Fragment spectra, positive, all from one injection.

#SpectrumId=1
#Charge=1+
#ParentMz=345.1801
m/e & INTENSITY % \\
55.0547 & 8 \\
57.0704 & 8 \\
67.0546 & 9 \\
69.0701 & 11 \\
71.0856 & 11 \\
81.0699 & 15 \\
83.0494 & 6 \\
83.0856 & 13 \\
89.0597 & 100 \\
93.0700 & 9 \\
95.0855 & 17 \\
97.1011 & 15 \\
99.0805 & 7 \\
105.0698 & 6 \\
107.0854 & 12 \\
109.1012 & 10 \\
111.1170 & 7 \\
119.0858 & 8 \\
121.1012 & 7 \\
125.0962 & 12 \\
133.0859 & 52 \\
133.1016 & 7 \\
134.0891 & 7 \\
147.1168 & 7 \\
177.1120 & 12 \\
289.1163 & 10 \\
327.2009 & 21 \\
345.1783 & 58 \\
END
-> Tentative composition C15H31NaO5P+. Another ion of the same compound would help confirm this. Observed at 4.3 min.
Peaks:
- 55.0547 = C4H7+
- 57.0704 = C4H9+
- 67.0546 = C5H7+
- 69.0701 = C5H9+
- 71.0856 = C5H11+
- 81.0699 = C6H9+
- 83.0494 = C5H7O+
- 83.0856 = C6H11+
- 89.0597 = C4H9O2+
- 93.0700 = C7H9+
- 95.0855 = C7H11+
- 97.1011 = C7H13+
- 99.0805 = C6H11O+
- 105.0698 = C8H9+
- 107.0854 = C8H11+
- 109.1012 = C8H13+
- 111.1170 = C8H15+
- 119.0858 = C9H11+
- 121.1012 = C9H13+
- 125.0962 = C8H13O+
- 133.1016 = C10H13+
- 147.1168 = C11H15+
- 289.1163 = C11H23NaO5P+ loss of C4H8
- 345.1783 = C15H31NaO5P+ precursor

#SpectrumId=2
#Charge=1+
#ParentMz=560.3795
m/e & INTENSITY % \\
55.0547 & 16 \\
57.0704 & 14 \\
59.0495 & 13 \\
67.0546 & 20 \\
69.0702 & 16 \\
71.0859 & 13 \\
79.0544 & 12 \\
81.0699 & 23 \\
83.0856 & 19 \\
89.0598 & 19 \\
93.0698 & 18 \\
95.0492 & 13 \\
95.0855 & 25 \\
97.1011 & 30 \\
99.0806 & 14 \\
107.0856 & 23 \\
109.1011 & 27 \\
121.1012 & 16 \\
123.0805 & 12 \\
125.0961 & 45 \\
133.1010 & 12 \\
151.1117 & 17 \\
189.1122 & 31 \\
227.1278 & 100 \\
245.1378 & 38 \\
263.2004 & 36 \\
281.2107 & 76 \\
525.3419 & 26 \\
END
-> Losses from the precursor: H2O + NH3 to 525.3419. Formula candidates: C29H54NO9+ 0.77. Under C29H54NO9+: fragment formulas: 525.3419 C29H49O8+, 281.2107 C17H29O3+, 263.2004 C17H27O2+, 245.1378 C12H21O5+, 227.1278 C12H19O4+, 189.1122 C9H17O4+, 151.1117 C10H15O+, 133.1010 C10H13+, 125.0961 C8H13O+, 123.0805 C8H11O+, 121.1012 C9H13+, 109.1011 C8H13+, 107.0856 C8H11+, 99.0806 C6H11O+, 97.1011 C7H13+, 95.0855 C7H11+, 95.0492 C6H7O+, 93.0698 C7H9+, 89.0598 C4H9O2+, 83.0856 C6H11+, 81.0699 C6H9+, 79.0544 C6H7+, 71.0859 C5H11+, 69.0702 C5H9+, 67.0546 C5H7+, 59.0495 C3H7O+, 57.0704 C4H9+, 55.0547 C4H7+. Observed at 4.3 min.

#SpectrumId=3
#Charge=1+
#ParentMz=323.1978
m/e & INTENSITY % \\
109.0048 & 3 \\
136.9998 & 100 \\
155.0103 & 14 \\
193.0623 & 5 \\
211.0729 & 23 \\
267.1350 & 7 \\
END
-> [M+H]+ of C15H31O5P, probably butyl 3-dibutoxyphosphorylpropanoate, CCCCOC(=O)CCP(=O)(OCCCC)OCCCC. Observed at 4.3 min.
Chance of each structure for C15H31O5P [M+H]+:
- butyl 3-dibutoxyphosphorylpropanoate, CCCCOC(=O)CCP(=O)(OCCCC)OCCCC 73%
- none of these 27%
Peaks:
- 136.9998 = C3H6O4P+
- 155.0103 = C3H8O5P+
- 193.0623 = C7H14O4P+
- 211.0729 = C7H16O5P+
- 267.1350 = C11H24O5P+ loss of C4H8

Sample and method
Source given for the study: environmental samples
MS platform: Q Exactive
Preparation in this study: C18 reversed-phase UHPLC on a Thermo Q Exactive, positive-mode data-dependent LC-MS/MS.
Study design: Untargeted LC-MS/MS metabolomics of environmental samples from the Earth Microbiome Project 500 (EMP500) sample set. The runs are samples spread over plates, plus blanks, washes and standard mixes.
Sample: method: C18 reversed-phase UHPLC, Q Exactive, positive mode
Title: EMP 500 Metabolomics
